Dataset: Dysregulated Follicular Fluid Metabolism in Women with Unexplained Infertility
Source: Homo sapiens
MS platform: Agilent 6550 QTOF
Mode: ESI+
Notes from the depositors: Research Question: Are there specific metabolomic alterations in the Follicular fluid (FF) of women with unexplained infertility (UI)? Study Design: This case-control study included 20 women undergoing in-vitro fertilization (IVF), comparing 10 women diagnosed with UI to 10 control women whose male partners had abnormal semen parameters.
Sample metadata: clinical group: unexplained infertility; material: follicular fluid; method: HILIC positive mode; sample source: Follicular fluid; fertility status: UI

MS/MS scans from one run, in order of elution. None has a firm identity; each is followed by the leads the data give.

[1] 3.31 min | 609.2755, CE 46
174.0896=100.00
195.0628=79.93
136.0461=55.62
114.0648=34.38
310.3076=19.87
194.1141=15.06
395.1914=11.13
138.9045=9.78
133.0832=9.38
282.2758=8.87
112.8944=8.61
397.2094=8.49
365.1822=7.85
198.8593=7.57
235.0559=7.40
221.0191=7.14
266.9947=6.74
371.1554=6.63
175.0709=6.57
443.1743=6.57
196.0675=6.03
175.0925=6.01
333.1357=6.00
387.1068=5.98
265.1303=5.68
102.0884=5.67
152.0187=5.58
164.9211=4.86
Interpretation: Fragments: 395.1914 C23H27N2O4+, 195.0628 C10H11O4+, 174.0896 C11H12NO+. [M+H]+ of C33H40N2O9, probably Reserpine, COC(=O)C1C2CC3c4[nH]c5cc(OC)ccc5c4CCN3CC2CC(OC(=O)c2cc(OC)c(OC)c(OC)c2)C1OC.
Structure candidates for C33H40N2O9 [M+H]+, most likely first: Reserpine, COC(=O)C1C2CC3c4[nH]c5cc(OC)ccc5c4CCN3CC2CC(OC(=O)c2cc(OC)c(OC)c(OC)c2)C1OC (72%); Methoserpidine, COC(=O)C1C2CC3c4[nH]c5ccc(OC)cc5c4CCN3CC2CC(OC(=O)c2cc(OC)c(OC)c(OC)c2)C1OC (20%); something else (8%)

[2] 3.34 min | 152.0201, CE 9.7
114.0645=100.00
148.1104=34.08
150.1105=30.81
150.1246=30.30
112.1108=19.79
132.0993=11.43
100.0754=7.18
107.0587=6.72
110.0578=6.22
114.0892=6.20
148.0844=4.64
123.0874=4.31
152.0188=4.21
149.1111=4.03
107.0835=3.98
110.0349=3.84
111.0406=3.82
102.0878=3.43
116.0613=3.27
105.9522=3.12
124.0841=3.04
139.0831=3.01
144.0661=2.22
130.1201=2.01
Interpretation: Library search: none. No confident formula.

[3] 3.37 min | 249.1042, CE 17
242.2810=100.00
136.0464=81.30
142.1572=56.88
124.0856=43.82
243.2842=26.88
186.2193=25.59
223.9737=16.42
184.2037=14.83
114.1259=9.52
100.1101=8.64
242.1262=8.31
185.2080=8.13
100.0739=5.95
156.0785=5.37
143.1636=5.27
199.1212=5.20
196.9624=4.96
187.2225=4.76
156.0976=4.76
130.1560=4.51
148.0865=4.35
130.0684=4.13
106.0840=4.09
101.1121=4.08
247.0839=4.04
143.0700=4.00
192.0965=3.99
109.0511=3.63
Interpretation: Tentative composition C8H14N6NaO2+. Another ion of the same compound would help confirm this. Some main peaks are unassigned, so the spectrum may be mixed.

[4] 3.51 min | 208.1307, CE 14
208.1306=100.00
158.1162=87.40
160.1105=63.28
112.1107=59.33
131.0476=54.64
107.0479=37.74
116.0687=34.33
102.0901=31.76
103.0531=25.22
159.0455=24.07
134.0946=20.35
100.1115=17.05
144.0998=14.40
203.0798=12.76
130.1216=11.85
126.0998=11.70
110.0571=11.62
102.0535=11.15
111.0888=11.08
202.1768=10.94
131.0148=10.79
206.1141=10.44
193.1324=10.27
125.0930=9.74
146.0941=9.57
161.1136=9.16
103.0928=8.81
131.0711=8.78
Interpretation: Tentative composition C12H18NO2+. This scan alone may not settle the call.

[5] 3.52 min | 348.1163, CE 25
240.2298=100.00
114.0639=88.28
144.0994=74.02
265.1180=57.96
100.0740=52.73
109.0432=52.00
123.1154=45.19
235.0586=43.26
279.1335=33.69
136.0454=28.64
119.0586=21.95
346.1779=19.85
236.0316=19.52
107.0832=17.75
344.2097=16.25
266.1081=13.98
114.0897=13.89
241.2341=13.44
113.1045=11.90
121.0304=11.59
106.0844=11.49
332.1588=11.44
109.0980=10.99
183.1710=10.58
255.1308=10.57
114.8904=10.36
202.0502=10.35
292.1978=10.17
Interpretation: Tentative composition C16H18N3O6+. Another ion of the same compound would help confirm this. Some main peaks are unassigned, so the spectrum may be mixed.

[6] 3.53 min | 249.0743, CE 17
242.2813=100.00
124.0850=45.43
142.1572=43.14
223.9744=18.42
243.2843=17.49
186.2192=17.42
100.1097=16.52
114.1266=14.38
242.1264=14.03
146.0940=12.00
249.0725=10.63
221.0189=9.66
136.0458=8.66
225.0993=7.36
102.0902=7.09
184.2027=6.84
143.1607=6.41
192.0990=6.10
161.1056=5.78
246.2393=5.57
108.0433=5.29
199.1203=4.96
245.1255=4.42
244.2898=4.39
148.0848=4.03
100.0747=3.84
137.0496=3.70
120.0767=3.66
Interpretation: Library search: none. No confident formula. Fragments with one fitting formula: 124.0850 C6H10N3+. The spectrum may be mixed.

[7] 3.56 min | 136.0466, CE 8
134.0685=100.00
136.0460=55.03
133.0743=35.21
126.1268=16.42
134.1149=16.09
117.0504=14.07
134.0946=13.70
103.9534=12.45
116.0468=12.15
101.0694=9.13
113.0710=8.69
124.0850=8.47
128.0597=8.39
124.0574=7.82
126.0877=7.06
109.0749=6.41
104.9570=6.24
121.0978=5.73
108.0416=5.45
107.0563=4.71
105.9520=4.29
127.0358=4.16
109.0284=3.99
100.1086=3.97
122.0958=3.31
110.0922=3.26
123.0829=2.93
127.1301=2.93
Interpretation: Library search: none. No confident formula.

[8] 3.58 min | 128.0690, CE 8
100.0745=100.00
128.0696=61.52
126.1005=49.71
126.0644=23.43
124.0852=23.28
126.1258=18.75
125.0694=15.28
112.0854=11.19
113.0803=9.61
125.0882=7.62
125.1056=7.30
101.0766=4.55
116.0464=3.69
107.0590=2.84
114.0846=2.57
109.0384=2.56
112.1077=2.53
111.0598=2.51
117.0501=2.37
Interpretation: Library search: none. No confident formula. Losses from the precursor: CO to 100.0745.

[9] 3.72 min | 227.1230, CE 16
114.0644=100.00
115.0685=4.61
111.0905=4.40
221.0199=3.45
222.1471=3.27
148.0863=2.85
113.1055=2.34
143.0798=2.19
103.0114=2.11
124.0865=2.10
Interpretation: Fragments: 114.0644 C4H8N3O+, 111.0905 C6H11N2+. Tentative composition C8H15N6O2+.

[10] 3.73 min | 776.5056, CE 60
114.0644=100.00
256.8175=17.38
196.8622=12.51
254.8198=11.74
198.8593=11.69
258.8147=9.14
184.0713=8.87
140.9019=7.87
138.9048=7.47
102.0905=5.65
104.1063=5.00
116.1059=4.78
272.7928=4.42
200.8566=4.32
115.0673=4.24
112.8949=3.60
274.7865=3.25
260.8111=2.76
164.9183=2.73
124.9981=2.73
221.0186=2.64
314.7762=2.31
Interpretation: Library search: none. No confident formula. Fragments with one fitting formula: 114.0644 C4H8N3O+, 104.1063 C5H14NO+.

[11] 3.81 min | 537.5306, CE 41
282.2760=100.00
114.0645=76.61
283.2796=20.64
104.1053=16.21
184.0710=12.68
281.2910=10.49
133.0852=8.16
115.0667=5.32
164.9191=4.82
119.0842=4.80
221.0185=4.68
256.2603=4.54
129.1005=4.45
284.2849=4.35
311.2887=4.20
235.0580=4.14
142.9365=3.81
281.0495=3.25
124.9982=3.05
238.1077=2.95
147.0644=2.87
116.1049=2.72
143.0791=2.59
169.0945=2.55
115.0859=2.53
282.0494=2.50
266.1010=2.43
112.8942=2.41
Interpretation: Peaks explained: 282.2760 C18H36NO+, 256.2603 C16H34NO+, 129.1005 C6H13N2O+, 119.0842 C9H11+, 104.1053 C5H14NO+. Ion C34H69N2O2+, likely [M+H]+ of C34H68N2O2; structure open. Some main peaks are unassigned, so the spectrum may be mixed.

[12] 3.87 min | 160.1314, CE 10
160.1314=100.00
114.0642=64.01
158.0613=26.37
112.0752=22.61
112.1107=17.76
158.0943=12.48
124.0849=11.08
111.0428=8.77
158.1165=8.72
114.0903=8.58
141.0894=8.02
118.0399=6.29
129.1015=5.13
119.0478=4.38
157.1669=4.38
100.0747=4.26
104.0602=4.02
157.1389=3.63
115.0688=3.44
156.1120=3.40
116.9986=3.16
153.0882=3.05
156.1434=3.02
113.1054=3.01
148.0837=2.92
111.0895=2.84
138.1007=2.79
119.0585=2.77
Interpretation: Ion formula C8H18NO2+; adduct and structure open. This scan alone may not settle the call.

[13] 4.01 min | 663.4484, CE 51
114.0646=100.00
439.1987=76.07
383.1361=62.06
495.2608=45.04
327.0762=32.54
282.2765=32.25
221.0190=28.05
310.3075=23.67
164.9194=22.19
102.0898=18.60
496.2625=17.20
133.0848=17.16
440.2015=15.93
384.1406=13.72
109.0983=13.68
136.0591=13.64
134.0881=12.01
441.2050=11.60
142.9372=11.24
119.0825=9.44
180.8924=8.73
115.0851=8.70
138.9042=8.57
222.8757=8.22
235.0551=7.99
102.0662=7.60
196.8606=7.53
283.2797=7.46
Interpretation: Ion formula C42H64O4P+; adduct and structure open. Some main peaks are unassigned, so the spectrum may be mixed.

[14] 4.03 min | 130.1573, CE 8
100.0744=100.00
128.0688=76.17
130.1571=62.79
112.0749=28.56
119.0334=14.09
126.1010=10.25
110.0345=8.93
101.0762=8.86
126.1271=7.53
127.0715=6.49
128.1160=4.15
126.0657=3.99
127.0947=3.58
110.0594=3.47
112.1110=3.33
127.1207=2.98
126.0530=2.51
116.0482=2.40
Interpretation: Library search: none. No confident formula.

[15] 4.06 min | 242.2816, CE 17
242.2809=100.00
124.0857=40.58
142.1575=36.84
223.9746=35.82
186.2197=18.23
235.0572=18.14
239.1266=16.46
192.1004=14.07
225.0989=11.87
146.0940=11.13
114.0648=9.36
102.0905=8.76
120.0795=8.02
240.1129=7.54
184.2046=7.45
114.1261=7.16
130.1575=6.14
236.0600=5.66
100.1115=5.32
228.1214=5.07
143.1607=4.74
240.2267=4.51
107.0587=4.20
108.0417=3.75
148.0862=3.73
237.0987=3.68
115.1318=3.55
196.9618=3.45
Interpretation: Tentative composition C16H36N+.

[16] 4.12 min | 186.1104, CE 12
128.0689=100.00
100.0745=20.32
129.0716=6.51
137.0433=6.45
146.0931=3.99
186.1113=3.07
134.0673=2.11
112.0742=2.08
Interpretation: Tentative composition C9H16NO3+.
Structure candidates for C9H15NO3 [M+H]+, most likely first: CC(=O)CC(C)NC1CCOC1=O (in silico) (13%); CC(=O)CCN1CCCC1C(=O)O (in silico) (4%); something else (83%)

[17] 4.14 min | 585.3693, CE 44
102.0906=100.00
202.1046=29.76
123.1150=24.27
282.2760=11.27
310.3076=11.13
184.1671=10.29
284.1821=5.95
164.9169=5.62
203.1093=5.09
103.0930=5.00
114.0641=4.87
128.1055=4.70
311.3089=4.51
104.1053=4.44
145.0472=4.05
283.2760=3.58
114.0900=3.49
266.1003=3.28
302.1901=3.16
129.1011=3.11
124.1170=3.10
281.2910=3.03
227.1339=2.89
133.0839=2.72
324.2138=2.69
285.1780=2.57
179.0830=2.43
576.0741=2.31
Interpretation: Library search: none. No confident formula. Fragments with one fitting formula: 123.1150 C9H15+, 102.0906 C5H12NO+.

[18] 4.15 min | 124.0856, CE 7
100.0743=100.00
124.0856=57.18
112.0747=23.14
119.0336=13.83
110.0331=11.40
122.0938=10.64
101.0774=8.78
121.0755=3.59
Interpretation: Tentative composition C6H10N3+. This spectrum alone may not be enough to confirm it. Some main peaks are unassigned, so the spectrum may be mixed.

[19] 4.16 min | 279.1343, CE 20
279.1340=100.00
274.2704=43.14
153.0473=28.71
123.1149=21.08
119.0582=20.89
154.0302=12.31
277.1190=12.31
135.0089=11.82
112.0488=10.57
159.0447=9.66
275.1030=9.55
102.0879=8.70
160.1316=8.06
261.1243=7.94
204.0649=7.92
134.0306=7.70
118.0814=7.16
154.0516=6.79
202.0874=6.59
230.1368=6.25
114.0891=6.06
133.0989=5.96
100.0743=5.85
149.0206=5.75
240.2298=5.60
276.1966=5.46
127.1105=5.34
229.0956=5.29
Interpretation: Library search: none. No confident formula. Losses from the precursor: H2O to 261.1243. Fragments with one fitting formula: 123.1149 C9H15+.
